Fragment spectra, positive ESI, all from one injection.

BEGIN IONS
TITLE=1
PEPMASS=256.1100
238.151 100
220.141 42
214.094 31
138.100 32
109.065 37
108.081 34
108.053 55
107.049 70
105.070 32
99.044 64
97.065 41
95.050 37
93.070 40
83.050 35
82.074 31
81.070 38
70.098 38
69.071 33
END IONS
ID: Small ions: 108.081 C7H10N+, 105.070 C8H9+, 95.050 C6H7O+, 93.070 C7H9+, 83.050 C5H7O+, 81.070 C6H9+, 69.071 C5H9+. Formula: undetermined. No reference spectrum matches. Retention 3.0 min.

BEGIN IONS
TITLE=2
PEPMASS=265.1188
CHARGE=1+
247.133 95
207.102 54 C12H15O3+ (CH2N2O lost)
205.086 94 C12H13O3+ (CH4N2O lost)
173.060 92 C11H9O2+ (C2H8N2O2 lost)
161.096 53 C11H13O+ (C2H4N2O3 lost)
145.065 100 C10H9O+ (C3H8N2O3 lost)
135.080 55 C9H11O+ (C4H6N2O3 lost)
131.086 53 C10H11+ (C3H6N2O4 lost)
119.086 66 C9H11+ (C4H6N2O4 lost)
117.070 56 C9H9+ (C4H8N2O4 lost)
109.065 78 C7H9O+ (C6H8N2O3 lost)
107.086 57 C8H11+ (C5H6N2O4 lost)
105.070 73 C8H9+ (C5H8N2O4 lost)
99.044 100 C5H7O2+ (C8H10N2O2 lost)
95.086 56 C7H11+ (C6H6N2O4 lost)
95.050 77 C6H7O+ (C7H10N2O3 lost)
93.070 90 C7H9+ (C6H8N2O4 lost)
81.070 70 C6H9+ (C7H8N2O4 lost)
END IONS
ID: Best ion formula, uncertain: C13H17N2O4+. Retention 4.2 min.

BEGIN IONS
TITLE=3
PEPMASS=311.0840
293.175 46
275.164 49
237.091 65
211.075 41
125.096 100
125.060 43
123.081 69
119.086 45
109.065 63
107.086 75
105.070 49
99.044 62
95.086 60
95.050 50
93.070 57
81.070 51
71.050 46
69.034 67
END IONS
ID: Small ions: 119.086 C9H11+, 107.086 C8H11+, 105.070 C8H9+, 95.086 C7H11+, 93.070 C7H9+, 81.070 C6H9+, 71.050 C4H7O+, 69.034 C4H5O+. Tentative formulas, best first: C18H16O3P+ (91% of fragment height); C19H16ClO2+ (91% of fragment height). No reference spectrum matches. Retention 3.4 min.

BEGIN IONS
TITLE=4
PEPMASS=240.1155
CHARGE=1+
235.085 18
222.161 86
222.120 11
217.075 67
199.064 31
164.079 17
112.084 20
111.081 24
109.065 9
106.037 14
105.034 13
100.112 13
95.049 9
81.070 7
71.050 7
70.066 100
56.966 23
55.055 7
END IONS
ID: Small ions: 100.112 C6H14N+, 81.070 C6H9+, 71.050 C4H7O+, 70.066 C4H8N+, 55.055 C4H7+. Formula: undetermined. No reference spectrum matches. Retention 2.9 min.

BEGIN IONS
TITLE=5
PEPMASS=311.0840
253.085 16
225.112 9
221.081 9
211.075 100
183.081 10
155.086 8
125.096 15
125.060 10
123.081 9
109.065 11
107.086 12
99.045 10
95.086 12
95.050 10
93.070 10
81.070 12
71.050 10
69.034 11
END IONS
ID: Reads as metal adduct ion. Retention 2.4 min.

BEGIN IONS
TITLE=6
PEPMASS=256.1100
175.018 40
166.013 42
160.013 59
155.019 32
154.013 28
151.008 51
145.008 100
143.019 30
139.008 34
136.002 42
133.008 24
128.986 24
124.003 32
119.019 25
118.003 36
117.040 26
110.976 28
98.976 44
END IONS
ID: Reads as inorganic or metal-containing ion. A better scan would help confirm this. Retention 0.3 min.

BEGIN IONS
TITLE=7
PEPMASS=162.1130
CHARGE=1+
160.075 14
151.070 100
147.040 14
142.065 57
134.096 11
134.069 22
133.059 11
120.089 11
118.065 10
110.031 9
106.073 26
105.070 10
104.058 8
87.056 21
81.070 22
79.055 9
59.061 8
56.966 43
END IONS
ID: Best ion formula, uncertain: C7H16NO3+. Much of the strong signal is not assigned to this ion. Retention 3.3 min.

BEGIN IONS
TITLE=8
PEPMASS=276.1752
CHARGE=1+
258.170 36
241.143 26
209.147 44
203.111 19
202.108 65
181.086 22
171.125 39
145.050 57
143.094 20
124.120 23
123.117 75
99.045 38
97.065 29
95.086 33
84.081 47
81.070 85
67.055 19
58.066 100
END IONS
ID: Tentative formulas, best first: C20H22N+ (37% of fragment height). If right, neutral C20H21N, [M+H]+. Under C20H22N+: main product ions: 123.117 C9H15+, 95.086 C7H11+, 84.081 C5H10N+, 81.070 C6H9+, 67.055 C5H7+, 58.066 C3H8N+. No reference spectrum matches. Retention 2.9 min.

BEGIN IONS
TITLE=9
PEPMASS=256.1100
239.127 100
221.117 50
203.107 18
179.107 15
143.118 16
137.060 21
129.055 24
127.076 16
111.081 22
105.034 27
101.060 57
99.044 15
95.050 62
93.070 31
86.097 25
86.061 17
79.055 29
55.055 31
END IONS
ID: Small ions: 93.070 C7H9+, 86.097 C5H12N+, 86.061 C4H8NO+, 79.055 C6H7+, 55.055 C4H7+. Formula: undetermined. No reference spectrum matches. Retention 3.6 min.

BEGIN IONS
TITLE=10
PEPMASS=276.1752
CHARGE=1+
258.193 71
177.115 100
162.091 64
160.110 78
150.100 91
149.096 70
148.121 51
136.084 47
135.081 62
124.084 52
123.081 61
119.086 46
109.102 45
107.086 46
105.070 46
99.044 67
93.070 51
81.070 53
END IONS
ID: Best ion formula, uncertain: C20H22N+. This spectrum alone may not be enough to confirm it. Retention 3.8 min.

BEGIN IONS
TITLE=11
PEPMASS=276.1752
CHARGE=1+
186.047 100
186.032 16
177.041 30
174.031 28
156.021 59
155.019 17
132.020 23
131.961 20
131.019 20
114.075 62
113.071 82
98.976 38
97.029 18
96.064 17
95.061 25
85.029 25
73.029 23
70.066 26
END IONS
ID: Reads as inorganic or metal-containing ion. A better scan would help confirm this. Retention 0.2 min.

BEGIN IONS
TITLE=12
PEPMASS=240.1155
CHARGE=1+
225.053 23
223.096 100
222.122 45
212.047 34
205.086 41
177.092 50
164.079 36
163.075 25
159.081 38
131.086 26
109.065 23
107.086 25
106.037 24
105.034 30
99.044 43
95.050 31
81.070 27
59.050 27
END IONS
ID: Small ions: 131.086 C10H11+, 107.086 C8H11+, 81.070 C6H9+, 59.050 C3H7O+. Formula: undetermined. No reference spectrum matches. Retention 3.4 min.

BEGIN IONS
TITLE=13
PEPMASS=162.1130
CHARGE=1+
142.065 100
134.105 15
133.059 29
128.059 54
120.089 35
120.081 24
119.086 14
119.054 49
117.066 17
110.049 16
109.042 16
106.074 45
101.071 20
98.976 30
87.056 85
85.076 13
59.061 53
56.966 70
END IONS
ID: Composition C7H16NO3+; not identified further. A better scan would help confirm this. Much of the strong signal is not assigned to this ion. Retention 2.6 min.

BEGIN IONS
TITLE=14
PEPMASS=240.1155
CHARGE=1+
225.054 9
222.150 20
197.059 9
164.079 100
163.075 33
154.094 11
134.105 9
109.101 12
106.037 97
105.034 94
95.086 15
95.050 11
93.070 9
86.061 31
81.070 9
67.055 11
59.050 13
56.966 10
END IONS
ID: Small ions: 109.101 C8H13+, 95.086 C7H11+, 93.070 C7H9+, 86.061 C4H8NO+, 81.070 C6H9+, 67.055 C5H7+, 59.050 C3H7O+. Formula: undetermined. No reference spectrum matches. Retention 4.3 min.

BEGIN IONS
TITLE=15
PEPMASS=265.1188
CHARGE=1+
247.132 21
217.086 57
205.086 90 C12H13O3+ (CH4N2O lost)
203.070 23 C12H11O3+ (CH6N2O lost)
190.062 39 C11H10O3+•
175.075 19 C11H11O2+ (C2H6N2O2 lost)
173.060 100 C11H9O2+ (C2H8N2O2 lost)
159.080 15 C11H11O+ (C2H6N2O3 lost)
156.057 17 C11H8O+•
147.080 12 C10H11O+ (C3H6N2O3 lost)
145.065 90 C10H9O+ (C3H8N2O3 lost)
131.086 13 C10H11+ (C3H6N2O4 lost)
119.086 13 C9H11+ (C4H6N2O4 lost)
117.070 48 C9H9+ (C4H8N2O4 lost)
115.054 21 C9H7+ (C4H10N2O4 lost)
105.070 13 C8H9+ (C5H8N2O4 lost)
99.044 19 C5H7O2+ (C8H10N2O2 lost)
93.070 13 C7H9+ (C6H8N2O4 lost)
END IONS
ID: C13H17N2O4+; most likely C13H16N2O4 as [M+H]+. No structure assigned. Retention 3.0 min.

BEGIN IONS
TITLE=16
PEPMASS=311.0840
311.081 100 precursor
275.200 9
245.103 10 C12H13N4O2+ (H2O2S lost)
156.077 59 C6H10N3O2+ (C6H5NO2S lost)
156.011 37 C6H6NO2S+ (C6H9N3O2 lost)
127.112 8
125.096 13 C8H13O+ (C4H2N4O3S lost)
123.081 11 C8H11O+ (C4H4N4O3S lost)
119.086 8 C9H11+ (C3H4N4O4S lost)
108.045 47 C6H6NO+
107.086 13 C8H11+
99.044 10 C5H7O2+
95.086 8 C7H11+
93.070 11 C7H9+
92.050 18 C6H6N+
81.070 9 C6H9+
71.050 8 C4H7O+
69.034 9 C4H5O+
END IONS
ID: [M+H]+ of C12H14N4O4S; probably Sulfadimethoxine, COc1cc(NS(=O)(=O)c2ccc(N)cc2)nc(OC)n1 or a near isomer. Retention 3.9 min.
Structure candidates for C12H14N4O4S [M+H]+, most likely first: 0.36 Sulfadimethoxine, COc1cc(NS(=O)(=O)c2ccc(N)cc2)nc(OC)n1; 0.11 Sulfadoxine, COc1ncnc(NS(=O)(=O)c2ccc(N)cc2)c1OC; 0.04 sulphamoprine, COc1cc(OC)nc(NS(=O)(=O)c2ccc(N)cc2)n1; 0.49 none of these

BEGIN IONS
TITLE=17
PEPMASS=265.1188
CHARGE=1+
247.133 97
187.113 59
175.076 60 C11H11O2+ (C2H6N2O2 lost)
161.095 65 C11H13O+ (C2H4N2O3 lost)
159.116 54 C12H15+ (CH2N2O4 lost)
145.101 54 C11H13+ (C2H4N2O4 lost)
135.080 100 C9H11O+ (C4H6N2O3 lost)
121.065 63 C8H9O+ (piece *C(=O)Cc1ccccc1)
119.086 71 C9H11+ (C4H6N2O4 lost)
109.065 74 C7H9O+ (C6H8N2O3 lost)
107.086 66 C8H11+ (C5H6N2O4 lost)
105.070 81 C8H9+ (C5H8N2O4 lost)
99.045 82 C5H7O2+ (C8H10N2O2 lost)
95.086 82 C7H11+ (C6H6N2O4 lost)
95.050 79 C6H7O+ (C7H10N2O3 lost)
93.070 100 C7H9+ (piece *Cc1ccccc1)
81.070 68 C6H9+ (C7H8N2O4 lost)
55.055 53 C4H7+
END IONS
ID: Likely Phenylacetylglutamine, NC(=O)CCC(NC(=O)Cc1ccccc1)C(=O)O (C13H16N2O4, [M+H]+). Likely class: Carboxylic acids and derivatives. A better scan would help confirm this. Retention 1.5 min.
Structure candidates for C13H16N2O4 [M+H]+, most likely first: 0.73 Phenylacetylglutamine, NC(=O)CCC(NC(=O)Cc1ccccc1)C(=O)O; 0.27 none of these

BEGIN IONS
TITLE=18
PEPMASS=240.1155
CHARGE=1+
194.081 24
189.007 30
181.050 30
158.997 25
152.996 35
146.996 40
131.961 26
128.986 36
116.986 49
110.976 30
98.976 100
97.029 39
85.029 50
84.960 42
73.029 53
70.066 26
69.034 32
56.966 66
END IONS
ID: Likely calcium adduct ion: CaC10H20N2O2+. Retention 0.3 min.

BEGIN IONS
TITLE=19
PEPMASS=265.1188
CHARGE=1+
247.133 84
207.102 45 C12H15O3+ (CH2N2O lost)
205.122 79
187.112 47
161.096 46 C11H13O+ (C2H4N2O3 lost)
147.080 41 C10H11O+ (C3H6N2O3 lost)
145.101 48 C11H13+ (C2H4N2O4 lost)
135.081 44 C9H11O+ (C4H6N2O3 lost)
123.081 44 C8H11O+ (C5H6N2O3 lost)
119.086 42 C9H11+ (C4H6N2O4 lost)
109.065 64 C7H9O+ (C6H8N2O3 lost)
105.070 43 C8H9+ (C5H8N2O4 lost)
99.044 100 C5H7O2+ (C8H10N2O2 lost)
95.086 42 C7H11+ (C6H6N2O4 lost)
95.050 51 C6H7O+ (C7H10N2O3 lost)
93.070 73 C7H9+ (piece *Cc1ccccc1)
91.055 40 C7H7+ benzyl/tropylium
81.070 62 C6H9+ (C7H8N2O4 lost)
END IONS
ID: Likely Phenylacetylglutamine, NC(=O)CCC(NC(=O)Cc1ccccc1)C(=O)O (C13H16N2O4, [M+H]+). Likely class: Carboxylic acids and derivatives. A better scan would help confirm this. Retention 2.4 min.
Structure candidates for C13H16N2O4 [M+H]+, most likely first: 0.74 Phenylacetylglutamine, NC(=O)CCC(NC(=O)Cc1ccccc1)C(=O)O; 0.26 none of these

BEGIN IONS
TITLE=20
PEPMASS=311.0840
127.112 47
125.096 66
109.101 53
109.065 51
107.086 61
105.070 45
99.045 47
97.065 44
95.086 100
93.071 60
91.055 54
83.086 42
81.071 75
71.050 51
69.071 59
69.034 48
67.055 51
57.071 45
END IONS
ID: Likely calcium adduct ion: CaC16H17NO3+. A better scan would help confirm this. Retention 1.4 min.

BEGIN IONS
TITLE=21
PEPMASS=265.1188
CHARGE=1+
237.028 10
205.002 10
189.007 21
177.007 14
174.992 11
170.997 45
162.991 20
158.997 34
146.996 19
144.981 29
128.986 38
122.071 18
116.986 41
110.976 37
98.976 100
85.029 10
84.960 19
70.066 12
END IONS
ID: Likely calcium adduct ion: CaC7H21N4O4+. Retention 0.4 min.

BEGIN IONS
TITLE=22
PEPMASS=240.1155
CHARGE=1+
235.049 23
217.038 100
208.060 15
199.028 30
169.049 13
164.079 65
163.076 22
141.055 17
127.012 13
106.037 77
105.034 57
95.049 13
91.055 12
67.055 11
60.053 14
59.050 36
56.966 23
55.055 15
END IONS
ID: Small ions: 91.055 C7H7+, 67.055 C5H7+, 59.050 C3H7O+, 55.055 C4H7+. Formula: undetermined. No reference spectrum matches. Retention 1.7 min.

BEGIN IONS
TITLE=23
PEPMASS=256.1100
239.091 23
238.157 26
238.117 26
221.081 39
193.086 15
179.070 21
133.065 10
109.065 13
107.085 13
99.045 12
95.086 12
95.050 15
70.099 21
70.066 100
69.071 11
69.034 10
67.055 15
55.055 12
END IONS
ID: Small ions: 109.065 C7H9O+, 107.085 C8H11+, 99.045 C5H7O2+, 95.086 C7H11+, 95.050 C6H7O+, 70.066 C4H8N+, 69.071 C5H9+, 69.034 C4H5O+, 67.055 C5H7+, 55.055 C4H7+. Formula: undetermined. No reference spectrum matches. Retention 2.7 min.

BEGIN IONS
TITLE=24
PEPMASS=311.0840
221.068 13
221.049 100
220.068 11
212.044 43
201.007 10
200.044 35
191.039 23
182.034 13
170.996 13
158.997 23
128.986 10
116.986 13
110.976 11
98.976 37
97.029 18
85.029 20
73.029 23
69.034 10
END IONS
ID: Likely calcium adduct ion: CaC10H23O6S+. Retention 0.3 min.

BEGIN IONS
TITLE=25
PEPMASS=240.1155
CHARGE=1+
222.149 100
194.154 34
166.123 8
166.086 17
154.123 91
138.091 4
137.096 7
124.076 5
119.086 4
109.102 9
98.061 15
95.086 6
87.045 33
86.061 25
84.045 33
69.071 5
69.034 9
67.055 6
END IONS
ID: Small ions: 109.102 C8H13+, 95.086 C7H11+, 86.061 C4H8NO+, 84.045 C4H6NO+, 69.071 C5H9+, 69.034 C4H5O+, 67.055 C5H7+. Formula: undetermined. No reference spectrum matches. Retention 3.8 min.

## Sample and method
Source given for the study: chemicals
Acquired on: Q Exactive Plus
Preparation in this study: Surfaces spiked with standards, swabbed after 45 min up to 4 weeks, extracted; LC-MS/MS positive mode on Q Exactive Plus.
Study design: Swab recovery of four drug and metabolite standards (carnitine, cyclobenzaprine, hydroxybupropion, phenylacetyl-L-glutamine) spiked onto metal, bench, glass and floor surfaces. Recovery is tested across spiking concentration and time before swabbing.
Setting: Bench surface
Time: 45 min
Dose: 50 uM
Material: carnitine
Project: Swabbing Project Massive Documents data
Keywords: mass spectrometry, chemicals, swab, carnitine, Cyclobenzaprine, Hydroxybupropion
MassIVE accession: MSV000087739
